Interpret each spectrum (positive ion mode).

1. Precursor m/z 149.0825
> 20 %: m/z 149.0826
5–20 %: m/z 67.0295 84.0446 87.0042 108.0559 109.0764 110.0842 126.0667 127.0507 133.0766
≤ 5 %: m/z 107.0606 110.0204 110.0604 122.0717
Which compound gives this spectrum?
Ion formula probably C7H9N4+. Retention time: 7.7 min.

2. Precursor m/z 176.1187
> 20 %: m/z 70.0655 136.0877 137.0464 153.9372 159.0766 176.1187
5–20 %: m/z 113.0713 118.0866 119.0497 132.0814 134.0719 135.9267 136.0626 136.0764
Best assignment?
The ion is C10H14N3+. This scan alone may not settle the call. Retention time: 7.7 min.

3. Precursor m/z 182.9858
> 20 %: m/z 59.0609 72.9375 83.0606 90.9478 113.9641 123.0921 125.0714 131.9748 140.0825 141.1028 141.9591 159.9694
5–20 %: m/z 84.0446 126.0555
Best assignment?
Likely inorganic or metal-containing ion. This scan alone may not settle the call. Retention time: 7.7 min.

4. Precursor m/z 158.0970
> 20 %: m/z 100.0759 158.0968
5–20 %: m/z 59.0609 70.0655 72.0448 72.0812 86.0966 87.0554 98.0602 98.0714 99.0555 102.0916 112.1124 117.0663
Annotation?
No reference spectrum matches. Formula: undetermined. Retention time: 7.7 min.

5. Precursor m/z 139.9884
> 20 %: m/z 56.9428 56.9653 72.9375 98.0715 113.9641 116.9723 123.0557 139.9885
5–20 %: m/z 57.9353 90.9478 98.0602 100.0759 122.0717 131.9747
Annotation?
Likely inorganic or metal-containing ion. Retention time: 7.8 min.

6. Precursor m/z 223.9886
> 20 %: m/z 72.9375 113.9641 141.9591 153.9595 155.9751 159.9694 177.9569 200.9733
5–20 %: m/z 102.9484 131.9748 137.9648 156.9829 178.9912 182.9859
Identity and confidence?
Likely inorganic or metal-containing ion. Retention time: 7.7 min.

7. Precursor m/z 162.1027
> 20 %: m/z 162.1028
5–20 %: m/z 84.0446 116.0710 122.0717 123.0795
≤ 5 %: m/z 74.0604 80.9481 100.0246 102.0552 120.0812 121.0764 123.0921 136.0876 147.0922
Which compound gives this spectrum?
Ion formula probably C9H12N3+. Retention time: 7.7 min.

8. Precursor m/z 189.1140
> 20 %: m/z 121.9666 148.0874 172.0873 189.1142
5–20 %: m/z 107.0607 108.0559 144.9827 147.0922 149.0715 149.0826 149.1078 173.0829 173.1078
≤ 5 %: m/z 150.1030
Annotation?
The ion is C10H13N4+. This scan alone may not settle the call. Retention time: 7.7 min.
Peak formulas, by exact mass: m/z 107.0607 C6H7N2+ (C4H6N2 lost); m/z 108.0559 C5H6N3+ (C5H7N lost); m/z 147.0922 C9H11N2+ (CH2N2 lost); m/z 148.0874 C8H10N3+ (C2H3N lost); m/z 149.0826 C7H9N4+ (C3H4 lost); m/z 149.1078 C9H13N2+ (CN2 lost); m/z 150.1030 C8H12N3+ (C2HN lost); m/z 172.0873 C10H10N3+ (NH3 lost); m/z 173.0829 C9H9N4+ (CH4 lost); m/z 189.1142 C10H13N4+ (precursor)

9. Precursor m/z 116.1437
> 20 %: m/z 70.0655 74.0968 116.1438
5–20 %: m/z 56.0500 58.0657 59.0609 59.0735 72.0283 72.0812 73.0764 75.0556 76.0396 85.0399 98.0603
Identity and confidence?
Ion formula probably C7H18N+. Retention time: 7.7 min.

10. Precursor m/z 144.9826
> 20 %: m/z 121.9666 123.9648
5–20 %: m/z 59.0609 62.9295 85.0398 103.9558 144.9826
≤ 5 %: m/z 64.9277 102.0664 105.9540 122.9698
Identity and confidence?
Likely inorganic or metal-containing ion. Retention time: 7.7 min.

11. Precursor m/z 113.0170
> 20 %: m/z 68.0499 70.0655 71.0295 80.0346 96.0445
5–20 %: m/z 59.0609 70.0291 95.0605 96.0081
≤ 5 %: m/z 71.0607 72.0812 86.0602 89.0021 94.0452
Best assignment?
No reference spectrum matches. Formula: undetermined. Retention time: 7.7 min.

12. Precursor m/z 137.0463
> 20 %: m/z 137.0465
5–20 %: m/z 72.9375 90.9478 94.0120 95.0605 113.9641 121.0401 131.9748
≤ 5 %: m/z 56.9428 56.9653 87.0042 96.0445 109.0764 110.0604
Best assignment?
Ion formula probably C5H5N4O+. This spectrum alone may not be enough to confirm it. Retention time: 7.8 min.

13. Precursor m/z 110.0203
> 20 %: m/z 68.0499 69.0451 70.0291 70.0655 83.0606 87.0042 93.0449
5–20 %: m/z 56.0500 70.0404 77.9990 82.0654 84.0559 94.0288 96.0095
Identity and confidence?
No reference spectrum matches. Formula: undetermined. Fragments with one fitting formula: 70.0291 C3H4NO+. Retention time: 7.7 min.

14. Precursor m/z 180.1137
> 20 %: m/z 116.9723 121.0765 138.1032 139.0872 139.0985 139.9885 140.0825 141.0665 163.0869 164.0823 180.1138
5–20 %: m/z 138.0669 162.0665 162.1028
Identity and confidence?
The ion is C9H14N3O+. This scan alone may not settle the call. Retention time: 7.7 min.
Peak formulas, by exact mass: m/z 121.0765 C7H9N2+ (C2H5NO lost); m/z 138.0669 C6H8N3O+ (C3H6 lost); m/z 138.1032 C7H12N3+ (C2H2O lost); m/z 139.0872 C7H11N2O+ (C2H3N lost); m/z 140.0825 C6H10N3O+ (C3H4 lost); m/z 162.1028 C9H12N3+ (H2O lost); m/z 163.0869 C9H11N2O+ (NH3 lost); m/z 164.0823 C8H10N3O+ (CH4 lost); m/z 180.1138 C9H14N3O+ (precursor)

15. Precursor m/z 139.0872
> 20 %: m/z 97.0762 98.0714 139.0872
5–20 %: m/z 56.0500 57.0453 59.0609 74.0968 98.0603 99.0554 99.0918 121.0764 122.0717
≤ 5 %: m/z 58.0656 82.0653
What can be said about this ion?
Ion C7H11N2O+, likely [M+H]+ of C7H10N2O; structure open. This scan alone may not settle the call. Retention time: 7.7 min.
Peak formulas, by exact mass: m/z 56.0500 C3H6N+ (C4H5NO lost); m/z 57.0453 C2H5N2+ (C5H6O lost); m/z 58.0656 C3H8N+ (C4H3NO lost); m/z 59.0609 C2H7N2+ (C5H4O lost); m/z 82.0653 C5H8N+ (C2H3NO lost); m/z 97.0762 C5H9N2+ (C2H2O lost); m/z 98.0603 C5H8NO+ (C2H3N lost); m/z 99.0554 C4H7N2O+ (C3H4 lost); m/z 121.0764 C7H9N2+ (H2O lost); m/z 139.0872 C7H11N2O+ (precursor)

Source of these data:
Source: Mus musculus
MS platform: Q-Exactive
Material: feces
Genotype: Apoe knockout
Dataset: ApoEKO IHC mousegut
Accession: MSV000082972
